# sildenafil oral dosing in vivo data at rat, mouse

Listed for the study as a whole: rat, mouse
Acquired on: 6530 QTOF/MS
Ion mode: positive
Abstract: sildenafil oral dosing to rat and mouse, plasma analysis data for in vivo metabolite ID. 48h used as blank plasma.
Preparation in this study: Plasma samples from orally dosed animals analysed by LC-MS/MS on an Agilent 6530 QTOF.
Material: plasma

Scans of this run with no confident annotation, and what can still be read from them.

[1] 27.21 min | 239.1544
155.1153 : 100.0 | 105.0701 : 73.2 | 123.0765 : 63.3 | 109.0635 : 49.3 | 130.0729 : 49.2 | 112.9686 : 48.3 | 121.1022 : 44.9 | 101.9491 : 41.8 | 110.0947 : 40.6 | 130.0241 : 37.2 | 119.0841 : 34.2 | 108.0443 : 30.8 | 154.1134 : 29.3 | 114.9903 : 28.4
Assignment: Low-mass fragments fit 105.0701 C8H9+.

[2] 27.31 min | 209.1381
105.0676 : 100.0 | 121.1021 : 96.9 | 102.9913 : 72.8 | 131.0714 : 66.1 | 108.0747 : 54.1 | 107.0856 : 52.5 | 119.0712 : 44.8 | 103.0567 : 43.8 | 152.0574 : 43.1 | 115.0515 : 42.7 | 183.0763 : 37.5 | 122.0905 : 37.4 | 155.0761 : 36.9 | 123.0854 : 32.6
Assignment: No confident match or formula.

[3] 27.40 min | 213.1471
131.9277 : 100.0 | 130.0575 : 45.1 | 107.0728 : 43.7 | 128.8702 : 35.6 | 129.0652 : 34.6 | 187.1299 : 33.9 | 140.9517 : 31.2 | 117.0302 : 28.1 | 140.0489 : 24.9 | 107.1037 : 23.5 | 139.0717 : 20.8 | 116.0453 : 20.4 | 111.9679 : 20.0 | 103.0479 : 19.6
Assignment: Unassigned.

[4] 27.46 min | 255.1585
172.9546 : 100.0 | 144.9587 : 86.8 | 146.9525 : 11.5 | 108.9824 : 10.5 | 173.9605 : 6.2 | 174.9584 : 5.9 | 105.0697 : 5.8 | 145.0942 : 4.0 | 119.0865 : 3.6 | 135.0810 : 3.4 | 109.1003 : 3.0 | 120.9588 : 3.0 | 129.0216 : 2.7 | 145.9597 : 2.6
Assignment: Best ion formula, uncertain: C14H23O4+. This spectrum alone may not be enough to confirm it. Much of the strong signal is not assigned to this ion.

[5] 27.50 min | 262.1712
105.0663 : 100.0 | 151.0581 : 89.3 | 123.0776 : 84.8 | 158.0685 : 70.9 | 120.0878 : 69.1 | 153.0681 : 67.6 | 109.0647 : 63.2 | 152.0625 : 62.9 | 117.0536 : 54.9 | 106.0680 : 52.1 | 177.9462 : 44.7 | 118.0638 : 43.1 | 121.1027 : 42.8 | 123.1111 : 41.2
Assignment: Unknown.

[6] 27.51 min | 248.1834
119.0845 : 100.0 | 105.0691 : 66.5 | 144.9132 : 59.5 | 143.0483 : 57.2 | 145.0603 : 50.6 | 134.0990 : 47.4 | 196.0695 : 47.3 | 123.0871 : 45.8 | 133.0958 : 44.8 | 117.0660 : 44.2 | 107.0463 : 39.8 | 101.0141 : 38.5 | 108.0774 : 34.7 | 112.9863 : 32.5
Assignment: No annotation.

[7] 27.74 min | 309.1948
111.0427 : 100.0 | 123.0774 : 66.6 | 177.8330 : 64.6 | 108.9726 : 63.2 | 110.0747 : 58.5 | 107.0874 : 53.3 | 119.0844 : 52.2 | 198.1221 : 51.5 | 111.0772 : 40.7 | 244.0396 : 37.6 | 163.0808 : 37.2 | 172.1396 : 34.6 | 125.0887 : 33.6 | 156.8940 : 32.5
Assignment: Low-mass fragments fit 119.0844 C9H11+.

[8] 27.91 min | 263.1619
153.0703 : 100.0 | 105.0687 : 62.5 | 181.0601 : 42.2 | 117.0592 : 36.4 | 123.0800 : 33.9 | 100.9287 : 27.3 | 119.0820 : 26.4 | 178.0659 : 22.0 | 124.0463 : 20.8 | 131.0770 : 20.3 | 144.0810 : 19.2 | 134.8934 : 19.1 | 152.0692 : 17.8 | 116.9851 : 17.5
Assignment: Not annotated.
